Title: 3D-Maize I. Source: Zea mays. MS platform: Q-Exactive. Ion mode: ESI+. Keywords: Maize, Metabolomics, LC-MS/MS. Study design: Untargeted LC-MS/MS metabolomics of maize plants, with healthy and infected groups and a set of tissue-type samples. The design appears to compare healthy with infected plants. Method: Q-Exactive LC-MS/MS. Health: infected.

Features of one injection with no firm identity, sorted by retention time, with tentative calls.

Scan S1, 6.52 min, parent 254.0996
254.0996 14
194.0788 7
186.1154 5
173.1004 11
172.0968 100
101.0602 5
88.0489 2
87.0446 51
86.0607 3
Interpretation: [M+Na]+ of C10H17NO5; best candidate, uncertain: 2-[acetyl(2-acetyloxyethyl)amino]ethyl acetate, CC(=O)OCCN(CCOC(C)=O)C(C)=O. Class: Carboxylic acids and derivatives. Confidence 0.65.
Chance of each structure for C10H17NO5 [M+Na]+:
  65% 2-[acetyl(2-acetyloxyethyl)amino]ethyl acetate, CC(=O)OCCN(CCOC(C)=O)C(C)=O
  35% other
Assigned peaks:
  m/z 87.0446 C4H7O2+ (C6H10NNaO3 lost)
  m/z 101.0602 C5H9O2+ (C5H8NNaO3 lost)
  m/z 172.0968 C8H14NO3+ (C2H3NaO2 lost)
  m/z 194.0788 C8H13NNaO3+ (C2H4O2 lost)
  m/z 254.0996 C10H17NNaO5+ precursor

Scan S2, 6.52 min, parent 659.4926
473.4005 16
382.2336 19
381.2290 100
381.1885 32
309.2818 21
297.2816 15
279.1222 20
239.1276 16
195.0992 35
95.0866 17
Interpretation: Fragments with one fitting formula: 95.0866 C7H11+.

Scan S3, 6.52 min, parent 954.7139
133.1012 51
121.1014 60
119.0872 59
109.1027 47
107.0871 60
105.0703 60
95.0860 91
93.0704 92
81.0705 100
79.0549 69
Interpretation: Fragments with one fitting formula: 133.1012 C10H13+, 121.1014 C9H13+, 105.0703 C8H9+, 95.0860 C7H11+, 93.0704 C7H9+, 81.0705 C6H9+, 79.0549 C6H7+.
